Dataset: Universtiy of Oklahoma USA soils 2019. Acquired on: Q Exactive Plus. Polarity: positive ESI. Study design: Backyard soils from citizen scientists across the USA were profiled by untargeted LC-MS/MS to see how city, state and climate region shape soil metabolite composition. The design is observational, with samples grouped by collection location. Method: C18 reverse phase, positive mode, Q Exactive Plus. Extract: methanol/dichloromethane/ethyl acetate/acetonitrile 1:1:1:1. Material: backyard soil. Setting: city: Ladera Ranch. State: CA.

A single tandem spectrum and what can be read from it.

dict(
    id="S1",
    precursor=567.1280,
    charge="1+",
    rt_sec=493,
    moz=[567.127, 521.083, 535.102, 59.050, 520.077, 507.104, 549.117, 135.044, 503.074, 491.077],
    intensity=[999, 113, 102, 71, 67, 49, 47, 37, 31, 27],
    assignment=["precursor", "", "C31H19O9+ (CH4O lost)", "C3H7O+", "", "", "C32H21O9+ (H2O lost)", "C8H7O2+", "", "C29H15O8+ (C3H8O2 lost)"]
)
Ion C32H23O10+, likely [M+H]+ of C32H22O10; structure open.
Possible structures for C32H22O10 [M+H]+ (probability): 7,7'-Biphyscion, COc1cc2c(c(O)c1-c1c(OC)cc3c(c1O)C(=O)c1c(O)cc(C)cc1C3=O)C(=O)c1c(O)cc(C)cc1C2=O: 0.18; Floribundone 1, COc1cc2c(c(O)c1-c1c(OC)cc(O)c3c1C(=O)c1cc(C)cc(O)c1C3=O)C(=O)c1c(O)cc(C)cc1C2=O: 0.13; Hinakurin, COc1cc(O)c2c(c1-c1c(OC)cc(O)c3c1C(=O)c1cc(C)cc(O)c1C3=O)C(=O)c1cc(C)cc(O)c1C2=O: 0.08; Alterporriol R, COc1cc(O)c2c(c1)C(=O)c1cc(C)c(O)c(-c3c(OC)cc(O)c4c3C(=O)c3cc(C)c(O)cc3C4=O)c1C2=O: 0.07; Alterporriol Q, COc1cc(O)c2c(c1)C(=O)c1cc(C)c(O)c(-c3c(OC)cc4c(c3O)C(=O)c3cc(O)c(C)cc3C4=O)c1C2=O: 0.05; something else: 0.49
